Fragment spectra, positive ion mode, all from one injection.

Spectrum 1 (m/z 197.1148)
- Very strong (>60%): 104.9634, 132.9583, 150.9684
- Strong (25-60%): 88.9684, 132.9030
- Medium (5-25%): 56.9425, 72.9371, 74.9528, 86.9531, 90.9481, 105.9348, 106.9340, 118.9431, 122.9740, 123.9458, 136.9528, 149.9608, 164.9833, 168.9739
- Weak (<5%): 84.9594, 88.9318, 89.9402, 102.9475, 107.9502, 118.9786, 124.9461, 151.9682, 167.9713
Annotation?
Reads as inorganic or metal-containing ion. RT 10.2 min.

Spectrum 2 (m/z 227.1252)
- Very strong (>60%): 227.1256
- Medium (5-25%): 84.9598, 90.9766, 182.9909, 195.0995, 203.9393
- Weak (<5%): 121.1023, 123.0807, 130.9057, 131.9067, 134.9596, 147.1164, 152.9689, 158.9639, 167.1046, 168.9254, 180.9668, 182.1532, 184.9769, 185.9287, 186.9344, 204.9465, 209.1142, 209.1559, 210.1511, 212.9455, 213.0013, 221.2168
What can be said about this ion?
Likely formula C10H20O4 ([M+Na]+, ion C10H20NaO4+). RT 10.3 min.

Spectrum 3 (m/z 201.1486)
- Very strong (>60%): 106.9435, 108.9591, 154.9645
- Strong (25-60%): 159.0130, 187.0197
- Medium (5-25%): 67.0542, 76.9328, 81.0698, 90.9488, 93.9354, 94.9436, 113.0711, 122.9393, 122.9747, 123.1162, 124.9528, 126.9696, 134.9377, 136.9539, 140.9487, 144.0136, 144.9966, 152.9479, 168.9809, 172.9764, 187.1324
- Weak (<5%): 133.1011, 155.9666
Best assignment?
Ion formula probably C11H21O3+. Much of the strong signal is not assigned to this ion. RT 10.4 min.

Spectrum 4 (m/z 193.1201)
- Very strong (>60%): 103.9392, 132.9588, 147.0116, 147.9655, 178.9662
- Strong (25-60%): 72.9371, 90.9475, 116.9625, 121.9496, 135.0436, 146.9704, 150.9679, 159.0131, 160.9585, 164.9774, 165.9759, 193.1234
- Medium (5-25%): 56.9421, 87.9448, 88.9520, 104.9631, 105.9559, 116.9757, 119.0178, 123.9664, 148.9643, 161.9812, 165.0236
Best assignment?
Reads as inorganic or metal-containing ion. RT 10.6 min.

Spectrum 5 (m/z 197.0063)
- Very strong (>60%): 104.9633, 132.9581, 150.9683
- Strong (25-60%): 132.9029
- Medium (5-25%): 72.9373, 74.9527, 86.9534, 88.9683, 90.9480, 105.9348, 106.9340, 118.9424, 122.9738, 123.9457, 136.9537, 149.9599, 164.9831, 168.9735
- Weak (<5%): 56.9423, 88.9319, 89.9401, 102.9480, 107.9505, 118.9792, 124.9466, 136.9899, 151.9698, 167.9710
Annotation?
Reads as inorganic or metal-containing ion. RT 10.1 min.

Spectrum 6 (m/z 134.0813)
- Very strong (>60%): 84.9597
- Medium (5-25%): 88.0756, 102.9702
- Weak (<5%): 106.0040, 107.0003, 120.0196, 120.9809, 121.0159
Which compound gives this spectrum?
Ion formula probably C5H12NO3+. Another ion of the same compound would help confirm this. Much of the strong signal is not assigned to this ion. RT 10.5 min.

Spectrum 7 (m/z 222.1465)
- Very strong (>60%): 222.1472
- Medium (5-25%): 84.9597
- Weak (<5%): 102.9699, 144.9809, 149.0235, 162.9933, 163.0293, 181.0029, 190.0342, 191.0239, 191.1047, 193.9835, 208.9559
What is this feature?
The ion is C11H21NNaO2+. Another ion of the same compound would help confirm this. RT 10.0 min.

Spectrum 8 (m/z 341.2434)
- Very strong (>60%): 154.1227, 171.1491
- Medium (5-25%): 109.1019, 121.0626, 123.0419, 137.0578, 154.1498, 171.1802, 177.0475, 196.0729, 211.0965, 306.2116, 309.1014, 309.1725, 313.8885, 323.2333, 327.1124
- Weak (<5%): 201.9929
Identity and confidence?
Ranked ion formulas (unconfirmed): C18H33N2O4+, score 0.87. Top candidate: [M+H]+ of C18H32N2O4. Under C18H33N2O4+: fragment formulas: 323.2333 C18H31N2O3+, 211.0965 C11H15O4+, 171.1491 C9H19N2O+, 154.1227 C9H16NO+, 109.1019 C8H13+. Neutral losses: H2O to 323.2333. RT 10.4 min.

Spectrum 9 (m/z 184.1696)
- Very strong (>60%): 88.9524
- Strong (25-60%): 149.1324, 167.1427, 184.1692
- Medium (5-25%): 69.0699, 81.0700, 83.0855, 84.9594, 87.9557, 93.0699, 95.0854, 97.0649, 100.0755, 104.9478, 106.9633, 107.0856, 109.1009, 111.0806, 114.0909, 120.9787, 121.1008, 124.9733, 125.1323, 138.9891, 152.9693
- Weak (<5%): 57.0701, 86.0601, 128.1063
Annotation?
Ion formula probably C11H22NO+. RT 10.0 min.

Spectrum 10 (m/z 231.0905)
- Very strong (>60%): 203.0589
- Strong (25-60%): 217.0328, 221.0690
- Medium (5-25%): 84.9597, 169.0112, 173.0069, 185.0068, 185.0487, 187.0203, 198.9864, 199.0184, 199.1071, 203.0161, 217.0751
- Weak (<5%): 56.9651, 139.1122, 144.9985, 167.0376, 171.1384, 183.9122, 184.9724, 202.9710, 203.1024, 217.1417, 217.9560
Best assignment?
Neutral losses: C2H4 to 203.0589, C2H6O to 185.0487. RT 10.6 min.

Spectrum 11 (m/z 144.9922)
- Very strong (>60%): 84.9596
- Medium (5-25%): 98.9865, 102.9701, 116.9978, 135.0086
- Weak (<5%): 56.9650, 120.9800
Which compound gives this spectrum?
Reads as inorganic or metal-containing ion. RT 10.5 min.

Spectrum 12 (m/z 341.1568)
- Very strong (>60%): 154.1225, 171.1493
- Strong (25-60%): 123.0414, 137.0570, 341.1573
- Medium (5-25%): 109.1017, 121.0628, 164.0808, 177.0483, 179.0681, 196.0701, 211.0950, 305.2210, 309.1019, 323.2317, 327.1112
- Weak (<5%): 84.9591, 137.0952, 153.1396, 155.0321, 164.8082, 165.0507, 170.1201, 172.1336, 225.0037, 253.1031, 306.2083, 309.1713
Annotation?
Unassigned. RT 10.3 min.

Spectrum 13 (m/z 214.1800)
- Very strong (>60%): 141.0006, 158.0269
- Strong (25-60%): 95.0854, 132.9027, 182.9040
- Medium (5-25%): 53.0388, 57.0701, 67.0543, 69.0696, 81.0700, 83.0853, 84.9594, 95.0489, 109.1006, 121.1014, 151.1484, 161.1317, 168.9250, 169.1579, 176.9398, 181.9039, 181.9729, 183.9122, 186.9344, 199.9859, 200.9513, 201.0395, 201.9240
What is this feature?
Likely formula C12H20O2 ([M+NH4]+, ion C12H24NO2+). Much of the strong signal is not assigned to this ion. RT 10.4 min.

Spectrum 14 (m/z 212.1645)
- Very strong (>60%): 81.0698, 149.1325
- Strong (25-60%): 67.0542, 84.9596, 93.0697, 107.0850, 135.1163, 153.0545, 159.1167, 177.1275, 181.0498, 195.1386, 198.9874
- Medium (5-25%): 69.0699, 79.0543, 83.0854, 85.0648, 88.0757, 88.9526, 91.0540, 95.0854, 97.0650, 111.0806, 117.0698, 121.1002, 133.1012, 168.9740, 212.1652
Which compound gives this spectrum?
Likely formula C12H21NO2 ([M+H]+, ion C12H22NO2+). RT 10.3 min.
Assigned peaks: m/z 67.0542 C5H7+; m/z 69.0699 C5H9+; m/z 79.0543 C6H7+; m/z 81.0698 C6H9+; m/z 83.0854 C6H11+; m/z 85.0648 C5H9O+; m/z 88.0757 C4H10NO+; m/z 91.0540 C7H7+; m/z 93.0697 C7H9+; m/z 95.0854 C7H11+; m/z 97.0650 C6H9O+; m/z 107.0850 C8H11+; m/z 111.0806 C7H11O+; m/z 117.0698 C9H9+ (C3H13NO2 lost); m/z 121.1002 C9H13+ (C3H9NO2 lost); m/z 133.1012 C10H13+ (C2H9NO2 lost); m/z 135.1163 C10H15+ (C2H7NO2 lost); m/z 149.1325 C11H17+ (CH5NO2 lost); m/z 159.1167 C12H15+ (2 H2O + NH3 lost); m/z 177.1275 C12H17O+ (H2O + NH3 lost); m/z 195.1386 C12H19O2+ (NH3 lost); m/z 212.1652 precursor

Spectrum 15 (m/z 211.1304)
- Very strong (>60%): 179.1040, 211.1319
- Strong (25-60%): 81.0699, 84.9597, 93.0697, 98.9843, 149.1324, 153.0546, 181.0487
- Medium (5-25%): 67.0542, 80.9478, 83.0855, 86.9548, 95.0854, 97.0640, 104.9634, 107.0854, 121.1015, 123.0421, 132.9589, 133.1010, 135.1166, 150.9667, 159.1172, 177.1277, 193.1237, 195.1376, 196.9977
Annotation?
Likely formula C12H18O3 ([M+H]+, ion C12H19O3+). RT 10.3 min.

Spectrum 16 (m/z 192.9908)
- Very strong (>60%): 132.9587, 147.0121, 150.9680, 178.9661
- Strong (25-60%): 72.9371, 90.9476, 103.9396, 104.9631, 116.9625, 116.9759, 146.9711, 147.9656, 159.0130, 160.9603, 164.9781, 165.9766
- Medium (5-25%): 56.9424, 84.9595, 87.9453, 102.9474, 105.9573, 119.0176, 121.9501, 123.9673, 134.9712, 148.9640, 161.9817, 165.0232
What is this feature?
Reads as inorganic or metal-containing ion. RT 10.1 min.

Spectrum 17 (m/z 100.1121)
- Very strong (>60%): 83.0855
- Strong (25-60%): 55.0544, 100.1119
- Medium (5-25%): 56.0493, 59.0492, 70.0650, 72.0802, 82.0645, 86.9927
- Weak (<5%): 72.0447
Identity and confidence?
[M+H]+ of C6H13N; best candidate, uncertain: Cyclohexylamine, NC1CCCCC1. RT 10.1 min.
Possible structures for C6H13N [M+H]+ (probability): Cyclohexylamine, NC1CCCCC1 61%; none of these 39%
Assigned peaks: m/z 55.0544 C4H7+ (C2H7N lost); m/z 56.0493 C3H6N+ (C3H8 lost); m/z 70.0650 C4H8N+ (C2H6 lost); m/z 72.0802 C4H10N+ (C2H4 lost); m/z 83.0855 C6H11+ (NH3 lost); m/z 100.1119 precursor

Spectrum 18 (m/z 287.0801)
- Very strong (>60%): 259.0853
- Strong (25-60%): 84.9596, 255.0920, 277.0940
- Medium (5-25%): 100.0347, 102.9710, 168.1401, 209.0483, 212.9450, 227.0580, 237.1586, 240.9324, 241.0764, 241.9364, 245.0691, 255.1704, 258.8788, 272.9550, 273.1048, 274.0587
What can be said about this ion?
Neutral losses: CO to 259.0853, C2H2O to 245.0691, C2H4O2 to 227.0580. RT 10.7 min.

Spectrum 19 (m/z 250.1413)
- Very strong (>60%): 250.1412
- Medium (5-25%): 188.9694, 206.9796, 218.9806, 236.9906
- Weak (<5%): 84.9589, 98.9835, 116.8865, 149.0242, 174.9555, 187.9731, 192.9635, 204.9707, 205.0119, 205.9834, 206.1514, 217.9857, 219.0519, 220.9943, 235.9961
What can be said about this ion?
The ion is C12H21NNaO3+. Another ion of the same compound would help confirm this. RT 10.2 min.

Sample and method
Species: Mus musculus
Instrument: Q Exactive HF
Material: pancreatic islets
Dataset: Metabolomics Workbench ST001314 - GNPS Metabolomic Profiles of Pancreatic b-Cells and Islets Exposed to Arsenic, Islets (part-II)
Keywords: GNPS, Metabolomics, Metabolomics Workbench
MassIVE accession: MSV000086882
